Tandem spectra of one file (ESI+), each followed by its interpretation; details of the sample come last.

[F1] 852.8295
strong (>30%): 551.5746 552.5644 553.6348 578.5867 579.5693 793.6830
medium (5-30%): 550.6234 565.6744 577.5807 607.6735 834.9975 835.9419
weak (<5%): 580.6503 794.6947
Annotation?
Ion formula probably C54H108NO5+. What was isolated is the M+2 isotope of that ion. Confidence 0.52. Elutes at 72.8 min.

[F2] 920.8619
strong (>30%): 591.6429 [C41H83O+] 605.6635 619.6770 [C43H87O+] 621.6671 633.6790 647.6829
medium (5-30%): 563.6174 565.6075 577.6400 579.6678 593.6755 607.6729 [C42H87O+] 635.6655 903.8853
What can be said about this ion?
Ion formula probably C58H114NO6+. A better scan would help confirm this. Confidence 0.86. Elutes at 72.8 min.

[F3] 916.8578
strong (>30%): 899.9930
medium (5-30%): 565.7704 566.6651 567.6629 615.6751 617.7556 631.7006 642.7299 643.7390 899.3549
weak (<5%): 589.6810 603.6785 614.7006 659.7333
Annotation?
Ion formula probably C59H112NO5+. What was isolated is the M+2 isotope of that ion. Elutes at 72.8 min.

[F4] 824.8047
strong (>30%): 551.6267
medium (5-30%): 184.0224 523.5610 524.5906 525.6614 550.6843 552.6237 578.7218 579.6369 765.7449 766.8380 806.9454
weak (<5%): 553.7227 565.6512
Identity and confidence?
Ion formula probably C52H106NO5+. A better scan would help confirm this. Elutes at 72.8 min.

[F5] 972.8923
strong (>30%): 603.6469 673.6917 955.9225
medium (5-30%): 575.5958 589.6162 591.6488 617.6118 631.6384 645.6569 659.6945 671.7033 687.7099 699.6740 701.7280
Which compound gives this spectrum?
Ion formula probably C62H118NO6+. Elutes at 72.9 min.

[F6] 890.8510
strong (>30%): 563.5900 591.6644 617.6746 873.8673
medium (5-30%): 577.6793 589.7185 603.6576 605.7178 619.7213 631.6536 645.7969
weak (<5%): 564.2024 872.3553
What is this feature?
Ion formula probably C57H112NO5+. A better scan would help confirm this. Elutes at 72.9 min.

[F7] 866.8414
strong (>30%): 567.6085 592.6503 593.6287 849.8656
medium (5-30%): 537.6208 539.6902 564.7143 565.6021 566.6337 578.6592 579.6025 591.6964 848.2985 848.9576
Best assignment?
Ion formula probably C55H110NO5+. What was isolated is the M+2 isotope of that ion. Elutes at 73.0 min.

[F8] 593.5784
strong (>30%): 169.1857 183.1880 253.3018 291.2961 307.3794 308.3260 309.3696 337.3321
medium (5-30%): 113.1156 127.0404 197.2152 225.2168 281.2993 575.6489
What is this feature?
Unknown. Elutes at 73.0 min.

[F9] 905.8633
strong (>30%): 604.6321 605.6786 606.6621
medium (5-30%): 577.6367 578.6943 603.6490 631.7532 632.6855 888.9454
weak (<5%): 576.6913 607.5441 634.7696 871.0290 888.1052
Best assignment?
Ion formula probably C57H113N2O5+. A better scan would help confirm this. Elutes at 73.0 min.

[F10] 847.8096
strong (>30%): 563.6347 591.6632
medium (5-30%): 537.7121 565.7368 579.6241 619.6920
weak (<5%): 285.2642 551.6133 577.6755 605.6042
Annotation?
Ion formula probably C55H107O5+. A better scan would help confirm this. Elutes at 73.0 min.

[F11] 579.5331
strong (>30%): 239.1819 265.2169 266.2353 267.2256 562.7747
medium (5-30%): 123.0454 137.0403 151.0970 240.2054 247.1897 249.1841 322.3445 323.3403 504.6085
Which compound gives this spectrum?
Composition C37H71O4+; not identified further. A better scan would help confirm this. Elutes at 73.0 min.

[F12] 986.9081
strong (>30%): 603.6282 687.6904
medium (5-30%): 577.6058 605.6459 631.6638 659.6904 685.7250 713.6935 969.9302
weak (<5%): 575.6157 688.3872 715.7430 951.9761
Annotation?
Ion formula probably C63H120NO6+. Confidence 0.79. Elutes at 73.1 min.

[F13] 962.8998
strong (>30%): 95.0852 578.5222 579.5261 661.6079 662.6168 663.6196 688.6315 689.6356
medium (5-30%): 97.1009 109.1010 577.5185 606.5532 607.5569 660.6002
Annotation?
Ion formula probably C61H118NO6+. What was isolated is the M+2 isotope of that ion. Elutes at 73.1 min.

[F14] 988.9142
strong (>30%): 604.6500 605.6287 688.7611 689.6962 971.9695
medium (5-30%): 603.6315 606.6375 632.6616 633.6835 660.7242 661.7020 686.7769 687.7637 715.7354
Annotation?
Ion formula probably C63H120NO6+. What was isolated is the M+2 isotope of that ion. Elutes at 73.1 min.

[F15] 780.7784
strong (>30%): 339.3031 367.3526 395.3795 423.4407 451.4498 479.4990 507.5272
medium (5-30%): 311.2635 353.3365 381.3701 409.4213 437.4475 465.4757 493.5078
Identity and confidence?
Ion formula probably C50H102NO4+. A better scan would help confirm this. Elutes at 73.2 min.

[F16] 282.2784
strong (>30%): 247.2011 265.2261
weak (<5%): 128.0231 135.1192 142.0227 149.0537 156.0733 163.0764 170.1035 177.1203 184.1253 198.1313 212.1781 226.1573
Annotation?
Composition C18H36NO+; not identified further. A better scan would help confirm this. Some main peaks are unassigned, so the spectrum may be mixed. Elutes at 73.2 min.

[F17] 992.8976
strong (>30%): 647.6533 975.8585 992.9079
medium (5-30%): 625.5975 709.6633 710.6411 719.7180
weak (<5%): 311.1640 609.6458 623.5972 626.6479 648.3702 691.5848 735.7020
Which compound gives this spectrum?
Ion formula probably C65H118NO5+. A better scan would help confirm this. Elutes at 73.2 min.

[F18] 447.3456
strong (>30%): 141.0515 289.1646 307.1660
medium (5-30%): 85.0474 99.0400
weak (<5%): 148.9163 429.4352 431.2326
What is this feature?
Ion formula probably C28H47O4+. A better scan would help confirm this. Some main peaks are unassigned, so the spectrum may be mixed. Elutes at 73.2 min.

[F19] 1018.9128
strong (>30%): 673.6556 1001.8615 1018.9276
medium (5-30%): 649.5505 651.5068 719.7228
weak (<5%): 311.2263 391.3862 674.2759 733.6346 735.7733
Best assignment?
Ion formula probably C67H120NO5+. A better scan would help confirm this. Elutes at 73.3 min.

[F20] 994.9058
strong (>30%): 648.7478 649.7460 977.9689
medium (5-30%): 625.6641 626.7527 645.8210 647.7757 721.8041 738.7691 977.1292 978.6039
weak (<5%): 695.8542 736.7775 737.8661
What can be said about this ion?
Ion formula probably C65H118NO5+. What was isolated is the M+2 isotope of that ion. Elutes at 73.3 min.

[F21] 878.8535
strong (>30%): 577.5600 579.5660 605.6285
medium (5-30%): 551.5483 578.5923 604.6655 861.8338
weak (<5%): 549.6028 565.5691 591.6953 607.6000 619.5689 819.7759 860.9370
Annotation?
Ion formula probably C56H112NO5+. A better scan would help confirm this. Elutes at 73.3 min.

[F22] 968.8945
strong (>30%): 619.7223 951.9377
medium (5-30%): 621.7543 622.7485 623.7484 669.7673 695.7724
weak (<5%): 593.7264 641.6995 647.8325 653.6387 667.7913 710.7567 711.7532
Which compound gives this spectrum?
Ion formula probably C63H118NO5+. A better scan would help confirm this. Some main peaks are unassigned, so the spectrum may be mixed. Elutes at 73.3 min.

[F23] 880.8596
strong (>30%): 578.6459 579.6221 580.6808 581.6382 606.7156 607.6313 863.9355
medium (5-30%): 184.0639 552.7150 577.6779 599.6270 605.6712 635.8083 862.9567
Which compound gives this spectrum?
Ion formula probably C56H112NO5+. What was isolated is the M+2 isotope of that ion. Elutes at 73.4 min.

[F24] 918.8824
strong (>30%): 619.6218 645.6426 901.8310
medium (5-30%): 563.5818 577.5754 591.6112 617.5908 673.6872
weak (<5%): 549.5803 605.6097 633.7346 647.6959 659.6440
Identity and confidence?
Ion formula probably C59H116NO5+. A better scan would help confirm this. Elutes at 73.4 min.

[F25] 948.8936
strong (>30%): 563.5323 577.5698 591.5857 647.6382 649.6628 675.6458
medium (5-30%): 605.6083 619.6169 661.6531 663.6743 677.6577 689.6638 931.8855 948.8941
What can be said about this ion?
Ion formula probably C60H118NO6+. Elutes at 73.4 min.

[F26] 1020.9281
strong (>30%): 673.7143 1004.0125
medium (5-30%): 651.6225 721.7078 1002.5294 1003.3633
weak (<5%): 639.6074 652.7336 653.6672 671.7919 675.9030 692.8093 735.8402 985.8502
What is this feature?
Ion formula probably C67H122NO5+. A better scan would help confirm this. Elutes at 73.5 min.

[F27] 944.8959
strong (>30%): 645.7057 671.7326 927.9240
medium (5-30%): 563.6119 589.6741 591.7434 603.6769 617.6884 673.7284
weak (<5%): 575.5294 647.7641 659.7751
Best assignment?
Ion formula probably C61H118NO5+. A better scan would help confirm this. Elutes at 73.5 min.

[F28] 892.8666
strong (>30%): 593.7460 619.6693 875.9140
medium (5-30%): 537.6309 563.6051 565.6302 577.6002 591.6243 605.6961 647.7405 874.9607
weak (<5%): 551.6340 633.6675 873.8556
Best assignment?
Ion formula probably C57H114NO5+. Elutes at 73.6 min.

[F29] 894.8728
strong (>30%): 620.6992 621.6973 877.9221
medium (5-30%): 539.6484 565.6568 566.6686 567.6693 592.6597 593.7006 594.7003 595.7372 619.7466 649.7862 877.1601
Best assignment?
Ion formula probably C57H114NO5+. What was isolated is the M+2 isotope of that ion. Elutes at 73.6 min.

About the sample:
Source: Homo sapiens
MS platform: LTQ Orbitrap Velos
Preparation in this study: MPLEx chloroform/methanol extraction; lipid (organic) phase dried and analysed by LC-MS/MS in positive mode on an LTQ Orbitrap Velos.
Method: lipidomics, positive mode
Material: Calu-3 2B4 cells
Time: 3 hours
Treatment: MERS-CoV delta4b mutant infection
Dataset: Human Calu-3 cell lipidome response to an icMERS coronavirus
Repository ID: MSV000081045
